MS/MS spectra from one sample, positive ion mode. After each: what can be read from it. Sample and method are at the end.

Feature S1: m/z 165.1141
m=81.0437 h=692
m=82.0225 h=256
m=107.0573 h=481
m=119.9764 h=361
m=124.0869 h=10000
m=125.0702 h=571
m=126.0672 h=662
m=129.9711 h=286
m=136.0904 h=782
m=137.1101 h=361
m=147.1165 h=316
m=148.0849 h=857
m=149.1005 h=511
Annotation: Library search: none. Formula candidates: C8H13N4+ 0.61. Under C8H13N4+: assigned ions: 124.0869 C6H10N3+, 81.0437 C4H5N2+. tR 8.0 min.

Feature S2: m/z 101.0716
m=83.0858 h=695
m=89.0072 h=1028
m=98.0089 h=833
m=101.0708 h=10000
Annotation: Ion formula probably C4H9N2O+. A better scan would help confirm this. tR 7.8 min.

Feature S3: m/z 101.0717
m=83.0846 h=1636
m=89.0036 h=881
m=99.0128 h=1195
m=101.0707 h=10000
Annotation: Composition C4H9N2O+; not identified further. A better scan would help confirm this. tR 7.8 min.

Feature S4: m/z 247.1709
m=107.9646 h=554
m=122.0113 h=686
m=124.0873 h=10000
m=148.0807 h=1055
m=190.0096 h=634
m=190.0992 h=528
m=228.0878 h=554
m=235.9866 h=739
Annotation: Ion formula probably C16H23O2+. A better scan would help confirm this. (p = 0.82). tR 7.8 min.

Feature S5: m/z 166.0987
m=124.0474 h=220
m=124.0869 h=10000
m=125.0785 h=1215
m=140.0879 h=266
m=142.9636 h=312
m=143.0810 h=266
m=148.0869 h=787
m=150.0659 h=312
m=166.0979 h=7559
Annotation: Ion C8H12N3O+, likely [M+H]+ of C8H11N3O; structure open. (p = 0.86). tR 8.2 min.
Peaks:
- 124.0869 C6H10N3+ (loss of C2H2O)
- 148.0869 C8H10N3+ (loss of H2O)
- 166.0979 C8H12N3O+ precursor
Candidates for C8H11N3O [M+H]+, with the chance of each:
- CC(=O)Nc1ccc(C)c(N)n1 (in silico) (5%)
- CC(=O)Nc1nc(N)ccc1C (in silico) (5%)
- none of these (90%)

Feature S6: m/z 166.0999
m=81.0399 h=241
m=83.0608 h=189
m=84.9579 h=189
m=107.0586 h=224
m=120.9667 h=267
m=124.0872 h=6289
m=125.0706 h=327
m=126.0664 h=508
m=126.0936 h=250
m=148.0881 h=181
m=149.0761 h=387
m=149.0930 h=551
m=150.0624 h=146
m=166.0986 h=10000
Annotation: Ion C8H12N3O+, likely [M+H]+ of C8H11N3O; structure open. (p = 0.78). tR 8.2 min.
Peaks:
- 124.0872 C6H10N3+ (loss of C2H2O)
- 125.0706 C6H9N2O+ (loss of C2H3N)
- 126.0664 C5H8N3O+ (loss of C3H4)
- 166.0986 C8H12N3O+ precursor

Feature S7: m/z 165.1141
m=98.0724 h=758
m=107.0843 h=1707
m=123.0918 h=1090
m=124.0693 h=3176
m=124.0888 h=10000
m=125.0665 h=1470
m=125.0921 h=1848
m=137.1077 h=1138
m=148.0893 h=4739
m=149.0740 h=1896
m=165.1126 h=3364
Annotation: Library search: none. No confident formula. Fragments with one fitting formula: 137.1077 C8H13N2+, 123.0918 C7H11N2+. tR 8.1 min.

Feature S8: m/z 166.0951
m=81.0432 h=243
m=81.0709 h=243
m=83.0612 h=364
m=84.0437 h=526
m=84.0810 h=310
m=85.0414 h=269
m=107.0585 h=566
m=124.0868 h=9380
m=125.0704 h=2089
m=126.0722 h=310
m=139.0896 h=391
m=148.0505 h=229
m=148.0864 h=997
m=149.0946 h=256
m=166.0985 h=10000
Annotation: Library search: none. Formula candidates: C6H13N3NaO+ 0.14. tR 8.2 min.

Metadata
MS platform: impact
Study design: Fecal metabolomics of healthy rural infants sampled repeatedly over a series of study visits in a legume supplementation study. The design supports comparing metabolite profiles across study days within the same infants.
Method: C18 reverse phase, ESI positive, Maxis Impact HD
Run type: blank
Dataset: Malawi Legume Study
